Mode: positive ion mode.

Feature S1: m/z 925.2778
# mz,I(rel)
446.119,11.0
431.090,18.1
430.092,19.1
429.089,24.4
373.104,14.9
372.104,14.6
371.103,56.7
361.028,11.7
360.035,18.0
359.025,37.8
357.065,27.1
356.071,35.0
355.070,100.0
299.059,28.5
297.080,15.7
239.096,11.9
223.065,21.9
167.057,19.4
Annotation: Reads as siloxane background ion. (p = 0.95). RT 625 s.

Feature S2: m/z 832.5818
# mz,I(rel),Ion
832.582,44.5,C46H84NNaO8P+ (precursor)
775.521,7.5,C43H77NaO8P+ loss of C3H7N
774.513,22.9,C43H76NaO8P+•
773.510,41.9,
771.492,4.9,
651.525,10.5,
650.521,29.5,
649.516,68.6,
647.493,9.3,
646.493,5.7,
628.537,5.6,
627.533,15.4,
489.239,3.8,
341.305,5.4,
185.074,5.5,
184.072,100.0,
146.981,58.0,C2H5NaO4P+
86.096,4.4,C5H12N+
Annotation: Tentative composition C46H84NNaO8P+. Class: Glycerophospholipids. (p = 0.61). RT 499 s.

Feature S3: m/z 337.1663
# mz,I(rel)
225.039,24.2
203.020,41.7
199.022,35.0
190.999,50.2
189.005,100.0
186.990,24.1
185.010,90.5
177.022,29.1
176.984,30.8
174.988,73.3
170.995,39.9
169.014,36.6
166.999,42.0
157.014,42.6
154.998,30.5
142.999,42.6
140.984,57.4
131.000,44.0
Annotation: Reads as metal adduct ion. (p = 0.71). RT 475 s.

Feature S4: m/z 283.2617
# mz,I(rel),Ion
205.194,17.2,C15H25+ loss of C3H10O2
181.161,12.2,
163.143,11.5,
150.135,16.6,
149.131,27.6,C11H17+
139.111,20.7,C9H15O+
135.114,52.9,
125.095,17.7,C8H13O+
121.100,46.9,C9H13+
111.115,13.0,
111.080,23.4,C7H11O+
109.098,33.5,
107.085,100.0,C8H11+
97.096,14.9,
97.064,37.9,C6H9O+
95.085,38.0,C7H11+
93.069,40.9,C7H9+
91.053,12.4,C7H7+
Annotation: Likely formula C18H34O2 ([M+H]+, ion C18H35O2+). Class: Fatty Acyls. (p = 0.86). RT 500 s.

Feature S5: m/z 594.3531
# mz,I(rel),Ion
536.281,24.9,
535.278,100.0,C27H45NaO7P+ loss of C3H9N
533.263,6.9,
411.268,7.6,
390.300,9.4,
389.302,7.6,
184.067,5.2,
146.981,16.0,C2H5NaO4P+
105.053,4.9,
104.106,42.3,C5H14NO+
Annotation: Tentatively the lipid LPC 22:4 (C30H54NO7P, [M+Na]+). (p = 0.53). RT 410 s.

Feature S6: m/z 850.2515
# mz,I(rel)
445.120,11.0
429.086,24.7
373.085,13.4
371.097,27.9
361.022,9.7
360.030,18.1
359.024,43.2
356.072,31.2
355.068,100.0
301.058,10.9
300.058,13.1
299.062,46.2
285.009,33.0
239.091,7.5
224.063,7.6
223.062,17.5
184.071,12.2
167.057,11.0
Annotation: Reads as siloxane background ion. (p = 0.95). RT 604 s.

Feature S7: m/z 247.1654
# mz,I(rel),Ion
166.118,2.3,
165.115,6.8,
148.086,22.9,C8H10N3+ loss of C4H9N3
125.090,2.5,
124.086,100.0,C6H10N3+
107.057,18.3,
Annotation: Tentative composition C12H19N6+. (p = 0.74). RT 728 s.

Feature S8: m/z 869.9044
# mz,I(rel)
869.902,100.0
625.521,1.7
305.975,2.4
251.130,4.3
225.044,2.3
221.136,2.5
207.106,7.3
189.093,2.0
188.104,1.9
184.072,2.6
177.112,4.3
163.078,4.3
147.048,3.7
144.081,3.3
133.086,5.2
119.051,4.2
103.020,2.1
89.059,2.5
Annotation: Small ions: 144.081 C10H10N+, 89.059 C4H9O2+. No confident formula. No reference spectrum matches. RT 590 s.

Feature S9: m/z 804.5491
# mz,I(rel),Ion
804.548,5.5,C46H79NO8P+ (precursor)
747.472,2.0,
746.485,3.0,
745.481,5.2,
622.486,5.3,
621.485,13.3,
599.498,2.9,
415.269,3.7,
414.268,17.7,
413.265,72.5,
301.141,7.9,
185.076,4.0,
184.072,100.0,C5H15NO4P+
146.980,8.8,
Annotation: Likely the lipid PC 38:7 (C46H78NO8P, [M+H]+). This scan alone may not settle the call. (p = 0.86). RT 541 s.

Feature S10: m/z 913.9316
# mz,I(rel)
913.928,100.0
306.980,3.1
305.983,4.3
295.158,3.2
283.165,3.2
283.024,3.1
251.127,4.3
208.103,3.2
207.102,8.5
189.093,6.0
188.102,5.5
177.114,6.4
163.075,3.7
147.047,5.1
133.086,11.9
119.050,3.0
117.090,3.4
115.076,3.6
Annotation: No confident formula. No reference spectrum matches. RT 588 s.

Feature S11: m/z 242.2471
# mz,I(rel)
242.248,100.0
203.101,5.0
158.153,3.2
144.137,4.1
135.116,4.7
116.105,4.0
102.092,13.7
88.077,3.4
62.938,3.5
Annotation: The ion is C15H32NO+. RT 436 s.

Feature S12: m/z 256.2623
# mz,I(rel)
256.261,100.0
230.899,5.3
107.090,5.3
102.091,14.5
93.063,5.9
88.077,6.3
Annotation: Likely formula C16H33NO ([M+H]+, ion C16H34NO+). RT 458 s.

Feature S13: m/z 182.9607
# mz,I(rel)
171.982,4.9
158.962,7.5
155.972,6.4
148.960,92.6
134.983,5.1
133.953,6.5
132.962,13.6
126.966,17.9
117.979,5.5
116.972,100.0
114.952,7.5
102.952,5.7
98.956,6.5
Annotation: Reads as inorganic or metal-containing ion. (p = 0.80). RT 731 s.

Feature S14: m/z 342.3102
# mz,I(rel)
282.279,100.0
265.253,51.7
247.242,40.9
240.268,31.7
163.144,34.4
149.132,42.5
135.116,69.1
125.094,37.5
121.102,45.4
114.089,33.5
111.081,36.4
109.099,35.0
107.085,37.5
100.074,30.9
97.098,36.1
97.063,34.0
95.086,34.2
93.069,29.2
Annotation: Small ions: 149.132 C11H17+, 135.116 C10H15+, 111.081 C7H11O+, 107.085 C8H11+, 95.086 C7H11+, 93.069 C7H9+. No confident formula. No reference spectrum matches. RT 474 s.

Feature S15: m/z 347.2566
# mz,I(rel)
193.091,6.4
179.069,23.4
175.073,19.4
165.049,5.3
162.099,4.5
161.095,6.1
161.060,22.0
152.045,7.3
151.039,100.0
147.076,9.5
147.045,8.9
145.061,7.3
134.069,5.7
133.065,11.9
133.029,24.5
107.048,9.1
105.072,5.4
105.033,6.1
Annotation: Tentative formulas, best first: C22H35O3+, score 0.68. Under C22H35O3+: assigned ions: 179.069 C10H11O3+, 161.095 C11H13O+, 151.039 C8H7O3+, 107.048 C7H7O+, 105.033 C7H5O+. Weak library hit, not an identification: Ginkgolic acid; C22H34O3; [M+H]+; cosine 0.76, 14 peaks. RT 416 s.

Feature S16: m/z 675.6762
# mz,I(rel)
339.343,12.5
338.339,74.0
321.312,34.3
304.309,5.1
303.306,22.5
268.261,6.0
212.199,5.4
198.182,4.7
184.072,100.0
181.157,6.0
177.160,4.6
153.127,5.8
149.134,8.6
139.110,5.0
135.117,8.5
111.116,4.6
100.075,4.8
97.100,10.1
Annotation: The ion at 338.339 would be the monomer if this is a proton-bound dimer. Small ions: 153.127 C10H17O+, 135.117 C10H15+, 97.100 C7H13+. No confident formula. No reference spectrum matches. RT 548 s.

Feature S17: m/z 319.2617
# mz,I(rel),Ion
269.219,25.9,
245.225,37.7,C18H29+ loss of C3H6O2
203.181,32.9,
161.131,46.7,C12H17+
161.094,28.0,
159.117,28.4,C12H15+
157.100,28.0,C12H13+
147.117,75.0,
135.115,41.6,C10H15+
133.098,73.1,
131.084,50.3,C10H11+
121.099,34.8,
119.085,66.1,C9H11+
117.069,26.3,C9H9+
107.086,54.7,C8H11+
105.069,100.0,C8H9+
93.069,24.1,C7H9+
91.053,51.7,C7H7+
Annotation: Tentatively the lipid FA 20:4 methyl ester (C21H34O2, [M+H]+). (p = 0.57). RT 522 s.

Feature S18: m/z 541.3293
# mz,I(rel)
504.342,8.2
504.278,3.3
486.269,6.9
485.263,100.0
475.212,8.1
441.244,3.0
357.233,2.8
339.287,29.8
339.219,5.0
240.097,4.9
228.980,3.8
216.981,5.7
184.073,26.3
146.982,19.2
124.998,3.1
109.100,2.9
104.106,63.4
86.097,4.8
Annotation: Neutral losses: C4H8 to 485.263. Small ions: 104.106 C5H14NO+. No confident formula. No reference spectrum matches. RT 405 s.

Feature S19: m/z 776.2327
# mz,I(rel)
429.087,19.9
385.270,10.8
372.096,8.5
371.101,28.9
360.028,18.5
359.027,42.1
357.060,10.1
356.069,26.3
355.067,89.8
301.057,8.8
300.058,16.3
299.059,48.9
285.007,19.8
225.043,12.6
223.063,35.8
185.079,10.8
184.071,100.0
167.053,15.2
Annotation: Reads as siloxane background ion. (p = 0.95). RT 582 s.

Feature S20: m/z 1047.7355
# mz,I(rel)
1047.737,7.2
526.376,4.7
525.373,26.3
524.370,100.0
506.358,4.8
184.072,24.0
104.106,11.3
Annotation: The ion is C52H109N2O14P2+. Some main peaks are unassigned, so the spectrum may be mixed. RT 436 s.

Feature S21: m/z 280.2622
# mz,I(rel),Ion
245.225,16.7,C18H29+ loss of H2O + NH3
161.131,17.1,
147.116,22.7,C11H15+
135.115,16.2,C10H15+
133.100,46.5,C10H13+
123.115,20.3,C9H15+
123.080,13.6,C8H11O+
121.101,26.4,C9H13+
119.085,42.3,C9H11+
109.100,63.8,C8H13+
107.085,36.0,C8H11+
105.069,58.1,C8H9+
100.075,14.8,C5H10NO+
97.064,13.6,C6H9O+
95.085,100.0,C7H11+
93.069,29.6,C7H9+
91.053,39.1,C7H7+
81.070,27.0,C6H9+
Annotation: Likely the lipid FA 18:2 amide (C18H33NO, [M+H]+). (p = 0.76). RT 445 s.

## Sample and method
Source: Homo sapiens
Mass spectrometer: maXis
Material: plasma
Data set: S aureus infection biomarkers
Keywords: GNPS, Metabolomics, plasma, human
